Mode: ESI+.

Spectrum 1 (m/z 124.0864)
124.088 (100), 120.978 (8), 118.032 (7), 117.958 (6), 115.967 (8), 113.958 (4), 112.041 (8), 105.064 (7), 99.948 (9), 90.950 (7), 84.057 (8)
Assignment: Tentative composition C6H10N3+. A better scan would help confirm this. It comes off at 5.2 min.

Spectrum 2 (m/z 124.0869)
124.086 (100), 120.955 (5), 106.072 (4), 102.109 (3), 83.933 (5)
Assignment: Composition C6H10N3+; not identified further. A better scan would help confirm this. It comes off at 6.1 min.

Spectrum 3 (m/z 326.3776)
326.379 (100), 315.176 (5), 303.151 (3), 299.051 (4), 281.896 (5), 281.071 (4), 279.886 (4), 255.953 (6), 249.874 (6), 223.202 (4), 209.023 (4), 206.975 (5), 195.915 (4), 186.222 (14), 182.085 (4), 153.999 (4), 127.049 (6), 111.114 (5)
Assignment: Tentative composition C22H48N+. It comes off at 5.4 min.

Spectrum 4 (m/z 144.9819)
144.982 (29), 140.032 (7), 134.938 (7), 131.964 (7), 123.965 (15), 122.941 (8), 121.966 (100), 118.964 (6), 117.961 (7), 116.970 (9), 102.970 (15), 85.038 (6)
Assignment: Likely inorganic or metal-containing ion. Confidence 0.80. It comes off at 6.0 min.

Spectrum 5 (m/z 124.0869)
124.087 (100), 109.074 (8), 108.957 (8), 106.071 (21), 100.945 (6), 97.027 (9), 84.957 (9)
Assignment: Tentative composition C6H10N3+. A better scan would help confirm this. It comes off at 5.1 min.

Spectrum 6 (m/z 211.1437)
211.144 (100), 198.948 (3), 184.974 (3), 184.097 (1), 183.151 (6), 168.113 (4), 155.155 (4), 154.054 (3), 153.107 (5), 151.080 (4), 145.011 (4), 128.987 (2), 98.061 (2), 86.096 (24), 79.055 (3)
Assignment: C11H19N2O2+; most likely C11H18N2O2 as [M+H]+. No structure assigned. Confidence 0.81. It comes off at 5.8 min.
Assigned peaks: 79.055: C6H7+; 86.096: C5H12N+; 98.061: C5H8NO+; 155.155: C9H19N2+ (loss of C2O2); 211.144: C11H19N2O2+ (precursor)
Structure candidates for C11H18N2O2 [M+H]+, most likely first: Cyclo(proline-leucine), CC(C)CC1NC(=O)C2CCCN2C1=O 16%; something else 84%

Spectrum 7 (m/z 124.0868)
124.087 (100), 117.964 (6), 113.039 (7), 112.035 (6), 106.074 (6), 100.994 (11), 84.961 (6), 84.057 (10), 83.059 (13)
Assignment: Composition C6H10N3+; not identified further. It comes off at 5.5 min.

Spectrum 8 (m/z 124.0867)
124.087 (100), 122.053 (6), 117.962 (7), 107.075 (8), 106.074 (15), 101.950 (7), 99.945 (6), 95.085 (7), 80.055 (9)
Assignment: Tentative composition C6H10N3+. It comes off at 5.1 min.

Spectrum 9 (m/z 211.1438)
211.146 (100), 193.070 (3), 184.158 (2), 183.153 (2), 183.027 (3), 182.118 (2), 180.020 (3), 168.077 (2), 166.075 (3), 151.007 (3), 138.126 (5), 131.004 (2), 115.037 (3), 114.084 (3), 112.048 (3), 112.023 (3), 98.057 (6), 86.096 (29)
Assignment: C11H19N2O2+; most likely C11H18N2O2 as [M+H]+. No structure assigned. Confidence 0.72. It comes off at 5.3 min.
Assigned peaks: 86.096: C5H12N+; 138.126: C9H16N+ (loss of C2H3NO2); 182.118: C10H16NO2+ (loss of CH3N); 211.146: C11H19N2O2+ (precursor)
Structure candidates for C11H18N2O2 [M+H]+, most likely first: Cyclo(proline-leucine), CC(C)CC1NC(=O)C2CCCN2C1=O 16%; something else 84%

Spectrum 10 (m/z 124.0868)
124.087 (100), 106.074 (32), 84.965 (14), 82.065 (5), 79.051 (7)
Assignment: Tentative composition C6H10N3+. A better scan would help confirm this. It comes off at 5.6 min.

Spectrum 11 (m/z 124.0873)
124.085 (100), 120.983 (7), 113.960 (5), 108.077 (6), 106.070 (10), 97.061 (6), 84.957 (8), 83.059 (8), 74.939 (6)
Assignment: Composition C6H10N3+; not identified further. A better scan would help confirm this. It comes off at 5.5 min.

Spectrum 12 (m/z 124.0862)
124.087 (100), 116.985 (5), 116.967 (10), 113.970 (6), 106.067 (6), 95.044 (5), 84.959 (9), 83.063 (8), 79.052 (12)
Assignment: Composition C6H10N3+; not identified further. A better scan would help confirm this. It comes off at 6.1 min.

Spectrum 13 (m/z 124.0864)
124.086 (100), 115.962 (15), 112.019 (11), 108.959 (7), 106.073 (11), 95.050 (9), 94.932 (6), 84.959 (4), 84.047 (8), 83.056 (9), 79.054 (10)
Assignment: Tentative composition C6H10N3+. A better scan would help confirm this. It comes off at 5.5 min.

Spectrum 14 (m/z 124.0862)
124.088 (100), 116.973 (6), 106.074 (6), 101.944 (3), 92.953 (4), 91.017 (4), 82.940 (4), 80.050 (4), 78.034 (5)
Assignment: Composition C6H10N3+; not identified further. A better scan would help confirm this. It comes off at 6.1 min.

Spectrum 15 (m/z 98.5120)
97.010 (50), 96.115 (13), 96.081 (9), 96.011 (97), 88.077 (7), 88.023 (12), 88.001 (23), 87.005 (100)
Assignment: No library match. No formula scored well. It comes off at 5.6 min.

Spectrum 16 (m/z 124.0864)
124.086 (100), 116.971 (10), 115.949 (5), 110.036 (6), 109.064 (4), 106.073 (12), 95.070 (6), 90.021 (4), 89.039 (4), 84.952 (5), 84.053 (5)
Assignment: Composition C6H10N3+; not identified further. A better scan would help confirm this. It comes off at 5.5 min.

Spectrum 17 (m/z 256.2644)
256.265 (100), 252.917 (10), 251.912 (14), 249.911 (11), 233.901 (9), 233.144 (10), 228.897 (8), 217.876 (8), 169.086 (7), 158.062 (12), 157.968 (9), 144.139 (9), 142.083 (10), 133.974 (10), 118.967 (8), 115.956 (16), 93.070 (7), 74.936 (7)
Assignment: Tentative composition C16H34NO+. A better scan would help confirm this. It comes off at 6.2 min.

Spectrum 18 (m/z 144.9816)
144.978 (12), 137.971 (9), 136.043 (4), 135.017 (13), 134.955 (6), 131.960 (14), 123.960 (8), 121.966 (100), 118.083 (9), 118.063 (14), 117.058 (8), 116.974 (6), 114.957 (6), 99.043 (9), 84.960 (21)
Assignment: Likely inorganic or metal-containing ion. Confidence 0.80. It comes off at 6.2 min.

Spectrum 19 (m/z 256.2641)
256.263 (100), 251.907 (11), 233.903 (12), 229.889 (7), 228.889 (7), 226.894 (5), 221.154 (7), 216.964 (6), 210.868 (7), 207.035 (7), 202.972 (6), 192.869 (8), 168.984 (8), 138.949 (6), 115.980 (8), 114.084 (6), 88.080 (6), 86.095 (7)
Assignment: Tentative composition C16H34NO+. A better scan would help confirm this. It comes off at 6.2 min.

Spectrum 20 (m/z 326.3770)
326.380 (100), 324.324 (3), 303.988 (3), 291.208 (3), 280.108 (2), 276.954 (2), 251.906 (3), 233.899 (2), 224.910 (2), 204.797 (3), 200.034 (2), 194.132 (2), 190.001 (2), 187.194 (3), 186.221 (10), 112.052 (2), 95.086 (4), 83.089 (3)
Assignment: Tentatively Didecyl-dimethylammonium, CCCCCCCCCC[N+](C)(C)CCCCCCCCCC or a related isomer (C22H48N, [M]+). It comes off at 5.4 min.

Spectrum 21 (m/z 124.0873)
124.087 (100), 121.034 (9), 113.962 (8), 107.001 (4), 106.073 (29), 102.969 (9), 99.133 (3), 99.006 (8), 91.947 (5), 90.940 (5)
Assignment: Tentative composition C6H10N3+. A better scan would help confirm this. It comes off at 5.1 min.

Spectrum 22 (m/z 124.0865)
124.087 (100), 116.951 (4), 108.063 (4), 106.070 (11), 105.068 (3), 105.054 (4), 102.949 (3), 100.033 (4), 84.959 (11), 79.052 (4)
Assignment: Composition C6H10N3+; not identified further. A better scan would help confirm this. It comes off at 5.5 min.

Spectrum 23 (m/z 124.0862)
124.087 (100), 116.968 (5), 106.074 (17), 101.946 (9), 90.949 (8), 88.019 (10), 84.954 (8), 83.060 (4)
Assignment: Tentative composition C6H10N3+. A better scan would help confirm this. It comes off at 5.4 min.

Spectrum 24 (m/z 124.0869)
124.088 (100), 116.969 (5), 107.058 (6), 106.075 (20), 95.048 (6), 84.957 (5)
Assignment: C6H10N3+; most likely C6H9N3 as [M+H]+. No structure assigned. It comes off at 5.3 min.

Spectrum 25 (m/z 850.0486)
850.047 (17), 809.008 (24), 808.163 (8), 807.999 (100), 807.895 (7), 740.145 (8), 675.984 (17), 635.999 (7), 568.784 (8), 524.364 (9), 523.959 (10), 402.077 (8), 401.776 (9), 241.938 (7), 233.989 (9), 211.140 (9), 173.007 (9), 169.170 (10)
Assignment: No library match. No formula scored well. Losses from the precursor: C3H6 to 807.999. It comes off at 5.4 min.

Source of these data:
Mass spectrometer: maXis 4G
This injection: run type: blank
Study: AMG Bloom Attack
Repository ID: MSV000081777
